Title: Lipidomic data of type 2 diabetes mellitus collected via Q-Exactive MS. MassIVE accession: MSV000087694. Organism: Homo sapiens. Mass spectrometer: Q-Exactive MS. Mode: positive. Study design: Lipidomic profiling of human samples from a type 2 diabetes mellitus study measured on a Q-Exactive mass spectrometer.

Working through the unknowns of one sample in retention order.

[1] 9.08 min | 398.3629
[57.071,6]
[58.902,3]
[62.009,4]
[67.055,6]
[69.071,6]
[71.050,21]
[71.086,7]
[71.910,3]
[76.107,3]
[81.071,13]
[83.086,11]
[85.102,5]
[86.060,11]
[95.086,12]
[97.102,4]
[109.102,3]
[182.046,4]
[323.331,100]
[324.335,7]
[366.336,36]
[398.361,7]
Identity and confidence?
Likely formula C24H47NO3 ([M+H]+, ion C24H48NO3+).

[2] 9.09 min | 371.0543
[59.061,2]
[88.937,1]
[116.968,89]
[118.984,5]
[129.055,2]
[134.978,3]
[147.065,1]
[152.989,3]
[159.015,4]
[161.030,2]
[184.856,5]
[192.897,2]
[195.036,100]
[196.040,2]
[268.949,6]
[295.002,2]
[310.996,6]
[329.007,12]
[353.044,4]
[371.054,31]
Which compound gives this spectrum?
Likely metal adduct ion.

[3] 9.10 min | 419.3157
[57.071,21] C4H9+
[71.086,70] C5H11+
[81.070,3]
[85.102,42] C6H13+
[92.024,3]
[95.086,3]
[127.148,4]
[145.105,2]
[149.023,100] C8H5O3+
[164.182,2]
[171.139,3]
Identity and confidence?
Likely formula C26H42O4 ([M+H]+, ion C26H43O4+). Likely class: Benzene and substituted derivatives.
Chance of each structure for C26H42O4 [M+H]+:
- Diisononyl phthalate, CC(C)CCCCCCOC(=O)c1ccccc1C(=O)OCCCCCCC(C)C: 0.30
- Bis(3,5,5-trimethylhexyl) phthalate, CC(CCOC(=O)c1ccccc1C(=O)OCCC(C)CC(C)(C)C)CC(C)(C)C: 0.05
- bis(2,4-dimethylheptyl) benzene-1,2-dicarboxylate, CCCC(C)CC(C)COC(=O)c1ccccc1C(=O)OCC(C)CC(C)CCC: 0.03
- other: 0.62

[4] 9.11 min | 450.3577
[57.071,8] C4H9+
[59.061,18]
[60.082,100]
[61.085,2]
[71.086,14] C5H11+
[72.090,2]
[83.086,1]
[85.102,11] C6H13+
[86.105,5]
[89.060,1]
[92.021,2]
[109.101,1]
[149.023,27] C8H5O3+
[150.027,7]
[151.028,1]
[167.033,2]
[300.283,1]
[409.207,1]
Identity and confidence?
Tentative composition C27H48NO4+. This ion alone may not settle the call.

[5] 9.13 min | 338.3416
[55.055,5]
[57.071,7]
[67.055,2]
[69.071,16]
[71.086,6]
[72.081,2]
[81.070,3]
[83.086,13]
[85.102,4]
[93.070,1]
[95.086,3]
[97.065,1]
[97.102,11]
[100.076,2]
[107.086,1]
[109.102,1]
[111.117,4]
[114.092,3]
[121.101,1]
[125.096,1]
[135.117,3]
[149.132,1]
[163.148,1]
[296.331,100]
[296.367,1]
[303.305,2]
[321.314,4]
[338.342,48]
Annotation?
Ion formula C22H44NO+; adduct and structure open.

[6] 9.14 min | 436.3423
[55.055,2]
[57.071,14] C4H9+
[67.055,5] C5H7+
[69.071,5] C5H9+
[71.086,23] C5H11+
[73.029,3]
[81.070,3]
[83.086,3]
[85.102,4]
[89.060,3]
[92.023,10]
[98.985,5]
[113.133,2]
[124.881,2]
[149.023,100] C8H5O3+
[158.028,2]
[167.034,13] C8H7O4+
[284.331,4]
[303.923,2]
[376.258,4]
[391.289,3]
[391.339,3]
[417.369,4]
[418.376,4]
Annotation?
Likely formula C26H42O4 ([M+NH4]+, ion C26H46NO4+). Likely class: Benzene and substituted derivatives.
Chance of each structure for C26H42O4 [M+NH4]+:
- Dinonyl phthalate, CCCCCCCCCOC(=O)c1ccccc1C(=O)OCCCCCCCCC: 0.11
- Octyl decyl phthalate, CCCCCCCCCCOC(=O)c1ccccc1C(=O)OCCCCCCCC: 0.05
- 1-O-heptyl 2-O-undecyl benzene-1,2-dicarboxylate, CCCCCCCCCCCOC(=O)c1ccccc1C(=O)OCCCCCCC: 0.04
- bis(2-ethylheptyl) benzene-1,2-dicarboxylate, CCCCCC(CC)COC(=O)c1ccccc1C(=O)OCC(CC)CCCCC: 0.03
- other: 0.77

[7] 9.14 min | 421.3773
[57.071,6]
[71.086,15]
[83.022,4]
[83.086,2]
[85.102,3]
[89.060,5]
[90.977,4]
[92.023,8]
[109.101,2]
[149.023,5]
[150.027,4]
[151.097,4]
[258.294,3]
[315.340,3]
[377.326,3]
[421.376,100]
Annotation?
By mass alone: 151.097 C6H15O4+, 109.101 C8H13+, 89.060 C4H9O2+, 85.102 C6H13+, 83.086 C6H11+, 71.086 C5H11+, 57.071 C4H9+. Often a marker: 89.060 (polyethylene glycol unit); isomers are possible.

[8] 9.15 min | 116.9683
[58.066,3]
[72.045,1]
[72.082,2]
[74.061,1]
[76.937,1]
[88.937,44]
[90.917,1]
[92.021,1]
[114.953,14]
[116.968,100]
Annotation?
Likely inorganic or metal-containing ion.

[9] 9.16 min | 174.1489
[55.055,1]
[58.066,10] C3H8N+
[86.006,1]
[88.022,31]
[92.021,2]
[98.097,99] C6H12N+
[99.081,1]
[114.092,2]
[114.952,3]
[130.032,25]
[150.975,3]
[156.138,100] C9H18NO+
[157.141,2]
[174.149,2] C9H20NO2+ (precursor)
What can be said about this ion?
Ion formula C9H20NO2+; adduct and structure open.
Chance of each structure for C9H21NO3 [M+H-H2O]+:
- Triisopropanolamine, CC(O)CN(CC(C)O)CC(C)O: 0.30
- other: 0.70

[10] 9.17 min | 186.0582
[84.960,4]
[88.022,2] C3H6NS+
[93.058,4] C6H7N+•
[106.065,15] C7H8N+
[130.159,3]
[168.047,4]
[186.058,100] C8H12NO2S+ (precursor)
What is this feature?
Tentative composition C8H12NO2S+.

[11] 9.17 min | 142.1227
[58.066,31] C3H8N+
[60.045,2]
[67.055,1]
[70.066,1]
[71.061,4]
[72.045,4] C3H6NO+
[83.086,2]
[84.060,1]
[84.081,100] C5H10N+
[85.085,3]
[92.021,1]
[99.081,2]
[142.123,58] C8H16NO+ (precursor)
What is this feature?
Likely formula C8H15NO ([M+H]+, ion C8H16NO+).

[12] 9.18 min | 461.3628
[57.071,75] C4H9+
[59.061,3]
[67.960,2]
[71.086,86] C5H11+
[83.086,3]
[85.102,100] C6H13+
[92.021,13]
[99.117,14] C7H15+
[119.085,4]
[141.164,4]
[149.023,92] C8H5O3+
[236.269,3]
[277.178,3]
[341.349,3]
[416.166,3]
Which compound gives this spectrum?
[M+H]+ of C29H48O4; a weak lead is CC(C)CCCCCCCCOC(=O)c1ccccc1C(=O)OCCCCCCCC(C)C or something close to it. Likely class: Benzene and substituted derivatives.
Chance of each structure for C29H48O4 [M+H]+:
- CC(C)CCCCCCCCOC(=O)c1ccccc1C(=O)OCCCCCCCC(C)C: 0.16
- 1-O-decyl 2-O-undecyl benzene-1,2-dicarboxylate, CCCCCCCCCCCOC(=O)c1ccccc1C(=O)OCCCCCCCCCC: 0.08
- CC(C)CCCCCCCCCCOC(=O)c1ccccc1C(=O)OCCCCCC(C)C: 0.05
- 1-O-decyl 2-O-(9-methyldecyl) benzene-1,2-dicarboxylate, CCCCCCCCCCOC(=O)c1ccccc1C(=O)OCCCCCCCCC(C)C: 0.04
- 2-O-(8-methylnonyl) 1-O-undecyl benzene-1,2-dicarboxylate, CCCCCCCCCCCOC(=O)c1ccccc1C(=O)OCCCCCCCC(C)C: 0.03
- other: 0.64

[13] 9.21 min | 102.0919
[53.003,13]
[58.066,20] C3H8N+
[59.050,100] C3H7O+
[60.045,26] C2H6NO+
[60.053,9]
[60.082,4] C3H10N+
[61.029,36]
[72.081,9] C4H10N+
[74.097,42] C4H12N+
[84.081,2]
[84.089,9]
[92.022,8]
[102.092,20] C5H12NO+ (precursor)
Best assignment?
Tentative composition C5H12NO+.

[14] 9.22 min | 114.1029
[55.019,5]
[55.055,1]
[56.050,7] C3H6N+
[57.071,1]
[58.066,17] C3H8N+
[59.069,1]
[68.050,1]
[69.034,1]
[70.066,8] C4H8N+
[71.061,100] C3H7N2+
[72.045,6]
[72.081,2]
[74.097,1]
[79.055,3]
[81.058,1]
[83.086,2]
[88.937,9]
[92.023,1]
[94.066,3]
[96.081,22]
[97.085,2]
[114.103,65] C5H12N3+ (precursor)
What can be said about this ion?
Likely formula C5H11N3 ([M+H]+, ion C5H12N3+).

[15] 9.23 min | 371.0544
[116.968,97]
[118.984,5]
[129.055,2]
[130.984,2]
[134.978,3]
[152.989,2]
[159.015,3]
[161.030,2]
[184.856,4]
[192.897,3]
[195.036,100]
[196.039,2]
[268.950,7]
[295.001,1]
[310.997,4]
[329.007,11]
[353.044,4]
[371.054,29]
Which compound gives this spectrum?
Likely metal adduct ion.
